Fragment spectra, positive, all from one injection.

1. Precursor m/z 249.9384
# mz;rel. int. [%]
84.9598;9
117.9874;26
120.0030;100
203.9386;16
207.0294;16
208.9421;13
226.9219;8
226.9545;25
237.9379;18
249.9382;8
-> Likely inorganic or metal-containing ion. (p = 0.80). RT 0.3 min.

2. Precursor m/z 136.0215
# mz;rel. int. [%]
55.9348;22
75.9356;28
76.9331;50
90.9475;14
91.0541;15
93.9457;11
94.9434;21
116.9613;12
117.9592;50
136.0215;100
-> Likely inorganic or metal-containing ion. (p = 0.80). RT 0.2 min.

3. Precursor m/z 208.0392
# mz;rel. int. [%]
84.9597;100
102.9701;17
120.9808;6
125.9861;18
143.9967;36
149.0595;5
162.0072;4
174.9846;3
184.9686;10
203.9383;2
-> Probably not a sample metabolite as such: calcium adduct ion, CaC7H10N3O2+. (p = 0.80). RT 0.1 min.

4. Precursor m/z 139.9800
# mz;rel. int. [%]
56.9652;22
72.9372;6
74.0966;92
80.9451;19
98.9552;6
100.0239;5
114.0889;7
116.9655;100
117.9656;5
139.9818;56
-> Likely inorganic or metal-containing ion. (p = 0.80). RT 0.1 min.

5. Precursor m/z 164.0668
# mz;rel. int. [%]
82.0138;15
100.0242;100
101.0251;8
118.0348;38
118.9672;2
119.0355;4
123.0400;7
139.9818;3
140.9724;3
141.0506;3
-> Probably not a sample metabolite as such: magnesium adduct ion, MgC6H10N3O+. (p = 0.56). RT 0.3 min.

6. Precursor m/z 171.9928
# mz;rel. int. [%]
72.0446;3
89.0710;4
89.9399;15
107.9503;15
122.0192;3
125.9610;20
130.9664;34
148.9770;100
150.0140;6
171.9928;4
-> Likely inorganic or metal-containing ion. (p = 0.80). RT 0.1 min.

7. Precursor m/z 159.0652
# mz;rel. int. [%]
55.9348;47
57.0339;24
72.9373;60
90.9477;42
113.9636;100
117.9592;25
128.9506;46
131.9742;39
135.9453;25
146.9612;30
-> Tentative composition C7H11O4+. This spectrum alone may not be enough to confirm it. Some main peaks are unassigned, so the spectrum may be mixed. RT 0.3 min.

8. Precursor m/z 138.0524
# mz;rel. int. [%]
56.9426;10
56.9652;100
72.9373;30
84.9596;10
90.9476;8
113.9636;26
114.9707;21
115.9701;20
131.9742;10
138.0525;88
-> Likely inorganic or metal-containing ion. (p = 0.80). RT 0.3 min.

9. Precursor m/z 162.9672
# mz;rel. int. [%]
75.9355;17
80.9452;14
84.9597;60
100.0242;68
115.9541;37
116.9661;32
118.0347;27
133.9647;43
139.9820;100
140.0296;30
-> Likely inorganic or metal-containing ion. (p = 0.80). RT 0.3 min.

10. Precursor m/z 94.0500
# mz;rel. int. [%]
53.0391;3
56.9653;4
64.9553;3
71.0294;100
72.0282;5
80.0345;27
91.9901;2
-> Tentative composition C2H8NO3+. This ion alone may not settle the call. Some main peaks are unassigned, so the spectrum may be mixed. RT 0.1 min.

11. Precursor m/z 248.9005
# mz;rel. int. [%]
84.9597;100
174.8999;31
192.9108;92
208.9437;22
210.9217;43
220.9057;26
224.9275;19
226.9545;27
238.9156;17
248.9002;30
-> Likely inorganic or metal-containing ion. (p = 0.80). RT 0.1 min.

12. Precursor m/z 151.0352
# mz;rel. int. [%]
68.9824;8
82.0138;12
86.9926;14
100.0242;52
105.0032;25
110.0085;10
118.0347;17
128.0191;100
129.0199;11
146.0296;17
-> Probably not a sample metabolite as such: magnesium adduct ion, MgC5H7N2O2+. (p = 0.79). RT 0.2 min.

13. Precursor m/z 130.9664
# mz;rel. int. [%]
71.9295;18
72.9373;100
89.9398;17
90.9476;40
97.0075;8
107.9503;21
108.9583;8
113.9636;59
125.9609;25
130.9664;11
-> Likely inorganic or metal-containing ion. (p = 0.80). RT 0.1 min.

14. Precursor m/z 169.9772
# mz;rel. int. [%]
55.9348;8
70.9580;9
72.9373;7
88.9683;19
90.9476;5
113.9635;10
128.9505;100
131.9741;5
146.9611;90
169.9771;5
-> Likely inorganic or metal-containing ion. (p = 0.80). RT 0.3 min.

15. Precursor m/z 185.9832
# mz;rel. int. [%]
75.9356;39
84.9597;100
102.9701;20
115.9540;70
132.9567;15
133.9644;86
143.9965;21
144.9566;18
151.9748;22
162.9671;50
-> Likely inorganic or metal-containing ion. (p = 0.80). RT 0.3 min.

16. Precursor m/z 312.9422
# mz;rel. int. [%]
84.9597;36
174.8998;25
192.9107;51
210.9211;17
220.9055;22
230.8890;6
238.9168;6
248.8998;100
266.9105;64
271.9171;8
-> Likely inorganic or metal-containing ion. (p = 0.80). RT 0.1 min.

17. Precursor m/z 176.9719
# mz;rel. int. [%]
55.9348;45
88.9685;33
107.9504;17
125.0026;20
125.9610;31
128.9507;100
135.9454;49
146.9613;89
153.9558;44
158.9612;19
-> Likely inorganic or metal-containing ion. (p = 0.80). RT 0.1 min.

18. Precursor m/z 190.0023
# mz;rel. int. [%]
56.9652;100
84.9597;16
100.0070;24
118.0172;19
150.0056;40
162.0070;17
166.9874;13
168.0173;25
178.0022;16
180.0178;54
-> Probably not a sample metabolite as such: calcium adduct ion, CaC4H8NO5+. (p = 0.76). RT 0.3 min.

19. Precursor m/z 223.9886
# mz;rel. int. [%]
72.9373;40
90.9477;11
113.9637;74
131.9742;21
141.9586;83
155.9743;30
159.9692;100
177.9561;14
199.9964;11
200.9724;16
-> Likely inorganic or metal-containing ion. (p = 0.80). RT 0.1 min.

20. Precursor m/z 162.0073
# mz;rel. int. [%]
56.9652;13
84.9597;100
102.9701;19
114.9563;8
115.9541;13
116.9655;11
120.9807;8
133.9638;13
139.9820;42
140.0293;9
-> Likely inorganic or metal-containing ion. (p = 0.80). RT 0.3 min.

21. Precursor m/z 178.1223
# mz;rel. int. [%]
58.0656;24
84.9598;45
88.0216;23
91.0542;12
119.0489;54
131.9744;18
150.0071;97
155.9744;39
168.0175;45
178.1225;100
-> Tentative composition C11H16NO+. Some main peaks are unassigned, so the spectrum may be mixed. RT 0.3 min.

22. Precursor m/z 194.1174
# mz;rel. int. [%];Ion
58.0655;17;C3H8N+
71.9522;1;
107.0492;3;C7H7O+ (loss of C4H9NO)
111.9679;3;
129.9787;2;
135.0439;58;C8H7O2+ (loss of C3H9N)
136.0473;2;
170.9729;1;
194.1173;100;C11H16NO2+ precursor
-> Tentatively (4-carboxyphenyl)methyl-trimethylazanium, C[N+](C)(C)Cc1ccc(C(=O)O)cc1 or a related isomer (C11H16NO2, [M]+). (p = 0.52). RT 0.1 min.
Structure candidates for C11H16NO2 [M]+, most likely first: 0.35 (4-carboxyphenyl)methyl-trimethylazanium, C[N+](C)(C)Cc1ccc(C(=O)O)cc1 | 0.06 (3-carboxyphenyl)methyl-trimethylazanium, C[N+](C)(C)Cc1cccc(C(=O)O)c1 | 0.59 other

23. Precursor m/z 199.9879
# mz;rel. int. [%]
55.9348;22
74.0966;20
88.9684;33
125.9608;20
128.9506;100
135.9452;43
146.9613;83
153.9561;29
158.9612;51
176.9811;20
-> Likely inorganic or metal-containing ion. (p = 0.80). RT 0.1 min.

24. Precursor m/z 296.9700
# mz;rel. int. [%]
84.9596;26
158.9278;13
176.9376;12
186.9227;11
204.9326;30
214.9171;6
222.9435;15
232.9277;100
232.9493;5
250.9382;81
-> Likely inorganic or metal-containing ion. (p = 0.80). RT 0.1 min.

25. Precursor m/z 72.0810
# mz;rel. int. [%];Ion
53.0390;3;
55.0546;100;C4H7+ (loss of NH3)
56.0499;7;C3H6N+ (loss of CH4)
57.0577;33;
72.0809;76;C4H10N+ precursor
-> Tentative composition C4H10N+. (p = 0.87). RT 0.3 min.

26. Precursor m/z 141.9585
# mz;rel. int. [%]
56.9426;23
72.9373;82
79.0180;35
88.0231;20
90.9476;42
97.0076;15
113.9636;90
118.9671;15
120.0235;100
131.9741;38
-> Likely inorganic or metal-containing ion. A better scan would help confirm this. (p = 0.78). RT 0.1 min.

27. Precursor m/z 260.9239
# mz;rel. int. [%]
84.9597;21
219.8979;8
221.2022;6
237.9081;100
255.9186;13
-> Likely inorganic or metal-containing ion. A better scan would help confirm this. (p = 0.76). RT 0.2 min.

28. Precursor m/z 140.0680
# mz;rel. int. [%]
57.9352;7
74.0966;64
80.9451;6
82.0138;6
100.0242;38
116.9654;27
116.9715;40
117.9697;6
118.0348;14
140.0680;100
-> Tentative composition C5H11NNaO2+. This ion alone may not settle the call. Some main peaks are unassigned, so the spectrum may be mixed. RT 0.2 min.

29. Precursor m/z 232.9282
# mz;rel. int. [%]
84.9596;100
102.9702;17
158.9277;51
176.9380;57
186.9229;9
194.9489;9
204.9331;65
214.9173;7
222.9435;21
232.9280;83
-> Likely inorganic or metal-containing ion. (p = 0.80). RT 0.1 min.

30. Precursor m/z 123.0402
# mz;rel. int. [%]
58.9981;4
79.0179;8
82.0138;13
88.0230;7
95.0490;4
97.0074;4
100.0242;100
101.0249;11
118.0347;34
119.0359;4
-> Probably not a sample metabolite as such: magnesium adduct ion, MgC4H7N2O+. (p = 0.92). RT 0.3 min.

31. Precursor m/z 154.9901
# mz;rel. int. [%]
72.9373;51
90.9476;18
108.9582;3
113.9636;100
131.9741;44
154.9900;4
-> Likely inorganic or metal-containing ion. (p = 0.80). RT 0.2 min.

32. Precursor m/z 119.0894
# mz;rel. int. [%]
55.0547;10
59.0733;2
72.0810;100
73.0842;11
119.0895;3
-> No formula scored well. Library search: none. RT 0.3 min.

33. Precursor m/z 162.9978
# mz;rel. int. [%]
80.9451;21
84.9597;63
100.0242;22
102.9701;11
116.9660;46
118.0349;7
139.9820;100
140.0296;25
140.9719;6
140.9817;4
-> Likely inorganic or metal-containing ion. (p = 0.80). RT 0.2 min.

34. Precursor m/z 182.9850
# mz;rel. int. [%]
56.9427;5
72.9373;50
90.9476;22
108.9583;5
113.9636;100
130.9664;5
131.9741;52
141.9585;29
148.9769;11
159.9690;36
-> Likely inorganic or metal-containing ion. (p = 0.80). RT 0.1 min.

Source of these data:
Source given for the study: food fermentation metagenome
Mass spectrometer: Q Exactive
Preparation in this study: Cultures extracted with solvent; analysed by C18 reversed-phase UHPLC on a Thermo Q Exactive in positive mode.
Method: C18 RP-UHPLC positive, Q Exactive
Project: cheese cultures - Jan 2018
